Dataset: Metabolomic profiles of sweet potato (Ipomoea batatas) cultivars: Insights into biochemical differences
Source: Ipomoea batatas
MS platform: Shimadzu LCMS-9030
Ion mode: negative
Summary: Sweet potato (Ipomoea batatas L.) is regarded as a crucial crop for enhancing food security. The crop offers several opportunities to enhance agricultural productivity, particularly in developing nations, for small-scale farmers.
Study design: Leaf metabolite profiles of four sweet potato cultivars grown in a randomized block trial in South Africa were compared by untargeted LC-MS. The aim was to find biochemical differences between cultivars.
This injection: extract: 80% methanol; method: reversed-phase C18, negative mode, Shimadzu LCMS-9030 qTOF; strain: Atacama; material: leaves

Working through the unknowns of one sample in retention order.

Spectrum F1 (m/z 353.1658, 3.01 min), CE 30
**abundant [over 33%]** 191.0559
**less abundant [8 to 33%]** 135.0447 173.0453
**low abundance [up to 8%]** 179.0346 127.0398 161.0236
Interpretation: Ranked ion formulas (unconfirmed): C15H29O7S- (score 0.10, explains 95%). The spectrum may be mixed.

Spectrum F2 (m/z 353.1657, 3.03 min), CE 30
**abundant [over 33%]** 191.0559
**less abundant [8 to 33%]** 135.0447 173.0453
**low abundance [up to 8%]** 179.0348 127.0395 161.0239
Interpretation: Ranked ion formulas (unconfirmed): C15H29O7S- (score 0.34, explains 100%). The spectrum may be mixed.

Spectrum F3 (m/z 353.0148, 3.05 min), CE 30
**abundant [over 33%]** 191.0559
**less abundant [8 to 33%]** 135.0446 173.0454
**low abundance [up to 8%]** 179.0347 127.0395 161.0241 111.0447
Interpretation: Ranked ion formulas (unconfirmed): C15H13O6S2- (score 0.25, explains 100%). The spectrum may be mixed.

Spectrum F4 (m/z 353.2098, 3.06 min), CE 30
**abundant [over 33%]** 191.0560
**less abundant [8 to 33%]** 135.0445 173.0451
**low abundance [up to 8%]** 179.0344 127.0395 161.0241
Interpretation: Ranked ion formulas (unconfirmed): C16H34O6P- (score 0.79, explains 100%). The first would be C16H35O6P as [M-H]-. The spectrum may be mixed.

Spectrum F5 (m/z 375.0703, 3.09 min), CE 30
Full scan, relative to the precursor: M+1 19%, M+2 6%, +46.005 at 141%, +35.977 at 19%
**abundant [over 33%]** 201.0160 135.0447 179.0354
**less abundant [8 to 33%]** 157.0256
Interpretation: [M+Na-2H]- of C16H18O9, probably Chlorogenic Acid, O=C(C=Cc1ccc(O)c(O)c1)OC1CC(O)(C(=O)O)CC(O)C1O. Another ion of the same compound would help confirm this.
Peak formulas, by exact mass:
135.0447 C8H7O2-
179.0354 C9H7O4- caffeate
201.0160 C9H6NaO4-

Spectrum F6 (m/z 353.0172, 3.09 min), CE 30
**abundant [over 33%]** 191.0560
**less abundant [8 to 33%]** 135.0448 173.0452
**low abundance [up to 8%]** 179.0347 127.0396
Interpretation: Ranked ion formulas (unconfirmed): C15H13O6S2- (score 0.51, explains 100%). The first would be C15H14O6S2 as [M-H]-. If C15H13O6S2-: main product ions: 179.0347 C9H7O4-, 173.0452 C7H9O5-, 135.0448 C8H7O2-. The spectrum may be mixed.

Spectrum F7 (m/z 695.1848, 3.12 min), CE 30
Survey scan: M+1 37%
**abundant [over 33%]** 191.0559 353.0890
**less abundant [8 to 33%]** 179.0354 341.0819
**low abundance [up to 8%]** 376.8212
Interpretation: C31H35O18-; most likely C31H36O18 as [M-H]-. No structure assigned.
Peak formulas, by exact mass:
179.0354 C9H7O4-
191.0559 C7H11O6-
341.0819 C22H13O4-
353.0890 C16H17O9-

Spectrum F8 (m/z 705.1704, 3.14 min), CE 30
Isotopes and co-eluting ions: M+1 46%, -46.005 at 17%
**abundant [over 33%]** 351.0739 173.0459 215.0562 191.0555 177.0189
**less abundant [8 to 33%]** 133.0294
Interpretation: Ion formula C32H33O18-; adduct and structure open.
Peak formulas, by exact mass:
133.0294 C8H5O2-
173.0459 C7H9O5-
177.0189 C9H5O4-
191.0555 C7H11O6-
215.0562 C9H11O6-

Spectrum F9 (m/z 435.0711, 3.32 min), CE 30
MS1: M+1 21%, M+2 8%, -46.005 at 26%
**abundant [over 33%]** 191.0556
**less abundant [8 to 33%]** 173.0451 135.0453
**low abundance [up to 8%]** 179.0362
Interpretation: Ion formula probably C17H20ClO11-. Another ion of the same compound would help confirm this.
Peak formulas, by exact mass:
135.0453 C8H7O2-
173.0451 C7H9O5-
191.0556 C7H11O6-

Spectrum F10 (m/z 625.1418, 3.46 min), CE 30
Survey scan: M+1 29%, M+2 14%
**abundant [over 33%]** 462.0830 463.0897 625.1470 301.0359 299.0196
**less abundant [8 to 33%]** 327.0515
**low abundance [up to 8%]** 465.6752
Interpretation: Neutral losses: C6H10O5 to 463.0897, C12H20O10 to 301.0359. Ranked ion formulas (unconfirmed): C38H26O7P- (score 0.36, explains 94%).

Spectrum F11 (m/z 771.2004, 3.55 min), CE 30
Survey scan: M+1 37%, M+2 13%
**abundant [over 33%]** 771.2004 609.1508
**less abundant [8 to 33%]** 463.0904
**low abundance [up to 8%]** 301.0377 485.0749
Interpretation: Ion formula C33H39O21-; adduct and structure open. A better scan would help confirm this.

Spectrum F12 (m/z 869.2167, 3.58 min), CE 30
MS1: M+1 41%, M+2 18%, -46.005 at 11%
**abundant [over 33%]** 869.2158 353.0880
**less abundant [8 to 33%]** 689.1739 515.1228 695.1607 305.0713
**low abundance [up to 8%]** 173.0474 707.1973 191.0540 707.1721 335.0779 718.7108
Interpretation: Ion formula probably C41H41O21-.
Peak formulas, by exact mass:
305.0713 C8H17O12-
335.0779 C16H15O8-
353.0880 C16H17O9-
515.1228 C18H27O17-
689.1739 C32H33O17-
695.1607 C34H31O16-
707.1973 C36H35O15-
869.2158 precursor

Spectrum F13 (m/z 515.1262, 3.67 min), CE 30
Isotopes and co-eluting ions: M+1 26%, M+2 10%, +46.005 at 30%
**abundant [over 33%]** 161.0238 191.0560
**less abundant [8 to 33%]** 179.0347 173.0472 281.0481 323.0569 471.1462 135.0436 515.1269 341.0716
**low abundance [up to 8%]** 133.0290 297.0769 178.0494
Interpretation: Ranked ion formulas (unconfirmed): C19H23N4O13- (score 0.13, explains 94%).

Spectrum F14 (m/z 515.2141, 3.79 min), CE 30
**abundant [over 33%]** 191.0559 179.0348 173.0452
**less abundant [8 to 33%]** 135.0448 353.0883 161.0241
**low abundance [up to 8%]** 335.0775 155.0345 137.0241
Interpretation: Ranked ion formulas (unconfirmed): C24H35O12- (score 0.91, explains 95%). The first would be C24H36O12 as [M-H]-. If C24H35O12-: peaks explained: 353.0883 C16H17O9-, 191.0559 C7H11O6-, 179.0348 C9H7O4-, 173.0452 C7H9O5-, 161.0241 C9H5O3-, 155.0345 C7H7O4-, 135.0448 C8H7O2-. The spectrum may be mixed.

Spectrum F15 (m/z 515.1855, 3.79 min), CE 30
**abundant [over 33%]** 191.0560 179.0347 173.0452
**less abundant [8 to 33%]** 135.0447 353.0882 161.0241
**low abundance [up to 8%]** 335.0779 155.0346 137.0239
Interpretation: Ranked ion formulas (unconfirmed): C26H31N2O7S- (score 0.09, explains 100%). The spectrum may be mixed.

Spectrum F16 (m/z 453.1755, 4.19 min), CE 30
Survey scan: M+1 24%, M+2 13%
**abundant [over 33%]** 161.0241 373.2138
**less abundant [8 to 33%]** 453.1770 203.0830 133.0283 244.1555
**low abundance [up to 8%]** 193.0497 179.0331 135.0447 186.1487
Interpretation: C22H29O10-; most likely C22H30O10 as [M-H]-. No structure assigned. A better scan would help confirm this.
Peak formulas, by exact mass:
161.0241 C9H5O3-
193.0497 C10H9O4-
453.1770 precursor

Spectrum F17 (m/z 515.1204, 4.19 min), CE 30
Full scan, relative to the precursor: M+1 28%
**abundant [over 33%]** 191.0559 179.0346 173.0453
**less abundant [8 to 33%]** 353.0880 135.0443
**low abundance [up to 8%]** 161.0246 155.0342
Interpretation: [M-H]- of C25H24O12, probably 3,4-di-O-caffeoylquinic acid, O=C(C=Cc1ccc(O)c(O)c1)OC1CC(O)(C(=O)O)CC(O)C1OC(=O)C=Cc1ccc(O)c(O)c1. Likely class: Organooxygen compounds.
Peak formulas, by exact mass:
135.0443 C8H7O2-
161.0246 C9H5O3-
173.0453 C7H9O5-
179.0346 C9H7O4- caffeate
191.0559 C7H11O6- quinate
353.0880 C16H17O9-
Candidates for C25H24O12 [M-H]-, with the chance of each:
3,4-di-O-caffeoylquinic acid, O=C(C=Cc1ccc(O)c(O)c1)OC1CC(O)(C(=O)O)CC(O)C1OC(=O)C=Cc1ccc(O)c(O)c1, p=70%
Isochlorogenic acid A, O=C(C=Cc1ccc(O)c(O)c1)OC1CC(O)(C(=O)O)CC(OC(=O)C=Cc2ccc(O)c(O)c2)C1O, p=5%
something else, p=25%

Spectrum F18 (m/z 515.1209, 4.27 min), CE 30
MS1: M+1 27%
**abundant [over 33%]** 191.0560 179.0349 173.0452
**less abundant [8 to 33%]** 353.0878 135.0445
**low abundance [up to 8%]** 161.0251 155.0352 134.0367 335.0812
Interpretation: [M-H]- of C25H24O12, probably 3,4-di-O-caffeoylquinic acid, O=C(C=Cc1ccc(O)c(O)c1)OC1CC(O)(C(=O)O)CC(O)C1OC(=O)C=Cc1ccc(O)c(O)c1.
Peak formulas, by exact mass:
135.0445 C8H7O2-
161.0251 C9H5O3-
173.0452 C7H9O5-
179.0349 C9H7O4- caffeate
191.0560 C7H11O6- quinate
353.0878 C16H17O9-
Candidates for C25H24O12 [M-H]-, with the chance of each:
3,4-di-O-caffeoylquinic acid, O=C(C=Cc1ccc(O)c(O)c1)OC1CC(O)(C(=O)O)CC(O)C1OC(=O)C=Cc1ccc(O)c(O)c1, p=70%
Isochlorogenic acid A, O=C(C=Cc1ccc(O)c(O)c1)OC1CC(O)(C(=O)O)CC(OC(=O)C=Cc2ccc(O)c(O)c2)C1O, p=5%
something else, p=25%

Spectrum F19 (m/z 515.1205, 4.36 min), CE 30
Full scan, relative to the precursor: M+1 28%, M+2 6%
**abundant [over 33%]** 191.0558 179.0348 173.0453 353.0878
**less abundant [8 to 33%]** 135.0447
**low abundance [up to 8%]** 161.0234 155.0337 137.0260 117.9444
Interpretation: [M-H]- of C25H24O12, probably 3,4-di-O-caffeoylquinic acid, O=C(C=Cc1ccc(O)c(O)c1)OC1CC(O)(C(=O)O)CC(O)C1OC(=O)C=Cc1ccc(O)c(O)c1.
Peak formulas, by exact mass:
135.0447 C8H7O2-
161.0234 C9H5O3-
173.0453 C7H9O5-
179.0348 C9H7O4- caffeate
191.0558 C7H11O6- quinate
353.0878 C16H17O9-
Candidates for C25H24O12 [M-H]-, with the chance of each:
3,4-di-O-caffeoylquinic acid, O=C(C=Cc1ccc(O)c(O)c1)OC1CC(O)(C(=O)O)CC(O)C1OC(=O)C=Cc1ccc(O)c(O)c1, p=70%
Isochlorogenic acid A, O=C(C=Cc1ccc(O)c(O)c1)OC1CC(O)(C(=O)O)CC(OC(=O)C=Cc2ccc(O)c(O)c2)C1O, p=5%
something else, p=25%

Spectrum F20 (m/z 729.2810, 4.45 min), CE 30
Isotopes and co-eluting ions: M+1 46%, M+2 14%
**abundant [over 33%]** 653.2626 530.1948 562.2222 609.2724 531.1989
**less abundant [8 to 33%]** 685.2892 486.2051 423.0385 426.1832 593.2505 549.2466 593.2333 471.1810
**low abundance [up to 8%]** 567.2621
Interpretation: C38H41N4O11-; most likely C38H42N4O11 as [M-H]-. No structure assigned.
Peak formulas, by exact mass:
531.1989 C26H31N2O10-
562.2222 C35H32NO6-
593.2505 C32H37N2O9-
653.2626 C36H37N4O8- (loss of C2H4O3)
685.2892 C37H41N4O9- (loss of CO2)
Candidates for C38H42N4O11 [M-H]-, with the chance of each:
C=CC1=C(C)C(Cc2[nH]c(C3c4[nH]c(Cc5[nH]c(C=O)c(C)c5CCOC(=O)CC(=O)O)c(C)c4C(=O)C3C(=O)OC)c(CCC(=O)O)c2C)NC1=O (in silico), p=17%
something else, p=83%

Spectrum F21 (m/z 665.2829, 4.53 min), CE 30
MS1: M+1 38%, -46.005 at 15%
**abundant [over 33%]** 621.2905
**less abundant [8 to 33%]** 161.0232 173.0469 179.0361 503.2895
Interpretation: Ion formula probably C33H45O14-. A better scan would help confirm this.
Peak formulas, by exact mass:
621.2905 C32H45O12- (loss of CO2)

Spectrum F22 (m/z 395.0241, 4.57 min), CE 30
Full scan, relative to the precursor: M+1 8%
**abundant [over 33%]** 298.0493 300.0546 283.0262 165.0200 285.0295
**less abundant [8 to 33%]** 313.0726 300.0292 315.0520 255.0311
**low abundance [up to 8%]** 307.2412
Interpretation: Ion formula probably C17H13O9S-. The selected precursor is its M+2 isotope peak.

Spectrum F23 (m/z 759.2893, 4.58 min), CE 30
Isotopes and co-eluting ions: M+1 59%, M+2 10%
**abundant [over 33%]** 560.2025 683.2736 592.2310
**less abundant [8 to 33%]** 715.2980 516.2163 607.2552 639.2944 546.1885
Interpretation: Neutral losses: CO2 to 715.2980. Ranked ion formulas (unconfirmed): C39H43N4O12- (score 0.12, explains 100%).

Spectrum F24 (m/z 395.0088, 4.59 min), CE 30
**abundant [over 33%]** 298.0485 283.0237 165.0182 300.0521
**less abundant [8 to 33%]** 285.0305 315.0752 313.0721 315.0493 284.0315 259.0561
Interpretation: Ion formula probably C16H11O10S-. The spectrum may be mixed.
Peak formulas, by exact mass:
165.0182 C8H5O4-
284.0315 C15H8O6-•
298.0485 C16H10O6-•

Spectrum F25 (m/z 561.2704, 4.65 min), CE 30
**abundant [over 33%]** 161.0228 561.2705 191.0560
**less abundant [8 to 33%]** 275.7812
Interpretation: Ion formula C30H41O10-; adduct and structure open. A better scan would help confirm this.
